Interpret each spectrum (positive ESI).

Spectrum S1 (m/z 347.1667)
strong (>30%): 347.167 [C14H28NaO8+ precursor]
weak (<5%): 213.110 [C9H18NaO4+] 301.162 [C13H26NaO6+ loss of CH2O2]
Which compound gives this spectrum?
C14H28NaO8+; most likely C14H28O8 as [M+Na]+. No structure assigned. This ion alone may not settle the call. tR 2.5 min.

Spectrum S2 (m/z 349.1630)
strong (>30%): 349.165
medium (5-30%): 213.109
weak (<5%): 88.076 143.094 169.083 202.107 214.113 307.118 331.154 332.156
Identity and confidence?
Mass differences fit H2O to 331.154. Low-mass fragments fit 88.076 C4H10NO+. Candidate ion formulas, none certain: C14H25N2O8+ (100% of fragment height). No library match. tR 2.4 min.

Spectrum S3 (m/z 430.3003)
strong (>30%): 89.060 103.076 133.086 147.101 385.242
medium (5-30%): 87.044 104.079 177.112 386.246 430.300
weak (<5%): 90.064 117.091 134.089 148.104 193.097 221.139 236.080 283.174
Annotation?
Mass differences fit C2H7N to 385.242. Low-mass fragments fit 89.060 C4H9O2+, 87.044 C4H7O2+. No formula scored well. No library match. tR 2.4 min.

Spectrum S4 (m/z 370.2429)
strong (>30%): 101.060 [C5H9O2+] 103.076 [C5H11O2+] 123.092
medium (5-30%): 87.045 [C4H7O2+] 89.060 [C4H9O2+] 100.076 102.064 117.091 [C6H13O2+] 133.088 147.101 [C7H15O3+] 149.073 155.118 248.139 253.165 [C11H25O6+] 284.105 297.135 297.196 370.246 [C16H36NO8+ precursor]
Best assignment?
C16H36NO8+; most likely C16H32O8 as [M+NH4]+. No structure assigned. A better scan would help confirm this. tR 2.5 min.
Chance of each structure for C16H32O8 [M+NH4]+: CCC(=O)OCCOCCOCCOCCOCCOCCOC: 0.16 | COCCOCCOCCOCCOCCOCCOCC1CO1: 0.10 | COCCOCCOCCOCCOCCOCCOCCC=O: 0.07 | COCCOCCOCCOCCOCCOCCOCC(C)=O (in silico): 0.03 | not listed: 0.64

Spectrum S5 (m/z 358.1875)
strong (>30%): 149.071 [C8H9N2O+] 167.118 [C9H15N2O+]
medium (5-30%): 103.076 [C5H11O2+] 122.084 123.092 [C7H11N2+] 149.107 [C9H13N2+] 166.097 [C8H12N3O+] 168.121 175.086 [C10H11N2O+] 193.097 [C10H13N2O2+] 315.181 [C17H23N4O2+ loss of HNCO] 358.187 [C18H24N5O3+ precursor]
weak (<5%): 89.060 133.086 147.101 150.075 192.077 194.100
What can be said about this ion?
C18H24N5O3+; most likely C18H23N5O3 as [M+H]+. No structure assigned. tR 2.5 min.

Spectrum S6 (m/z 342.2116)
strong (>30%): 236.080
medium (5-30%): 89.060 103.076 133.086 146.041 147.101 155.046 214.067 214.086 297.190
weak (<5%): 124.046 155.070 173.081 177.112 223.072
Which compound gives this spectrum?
Tentative composition C14H32NO8+. A better scan would help confirm this. Much of the strong signal is not assigned to this ion. tR 2.5 min.

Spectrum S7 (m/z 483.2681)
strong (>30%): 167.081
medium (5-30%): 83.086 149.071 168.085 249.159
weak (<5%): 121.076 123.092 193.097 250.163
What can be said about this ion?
Low-mass fragments fit 83.086 C6H11+. Candidate ion formulas, none certain: C28H39N2O3S+ (93% of fragment height). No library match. tR 2.4 min.

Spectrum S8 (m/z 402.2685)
strong (>30%): 89.060 [C4H9O2+] 103.076 [C5H11O2+ from *CCOCCOC] 133.086 147.101 [C7H15O3+ from *CCOCCOCCOC]
medium (5-30%): 104.079 177.112 [C8H17O4+] 385.243 [C17H37O9+ loss of NH3]
weak (<5%): 87.045 90.063 134.089 148.105 221.138 341.216 386.246
Which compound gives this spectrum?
Likely COCCOCCOCCOCCOCCOCCOCCOCCO (C17H36O9, [M+NH4]+). Likely class: Organooxygen compounds. tR 2.4 min.
Chance of each structure for C17H36O9 [M+NH4]+: COCCOCCOCCOCCOCCOCCOCCOCCO: 0.77 | not listed: 0.23

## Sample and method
Source: Homo sapiens
MS platform: Q Exactive
Preparation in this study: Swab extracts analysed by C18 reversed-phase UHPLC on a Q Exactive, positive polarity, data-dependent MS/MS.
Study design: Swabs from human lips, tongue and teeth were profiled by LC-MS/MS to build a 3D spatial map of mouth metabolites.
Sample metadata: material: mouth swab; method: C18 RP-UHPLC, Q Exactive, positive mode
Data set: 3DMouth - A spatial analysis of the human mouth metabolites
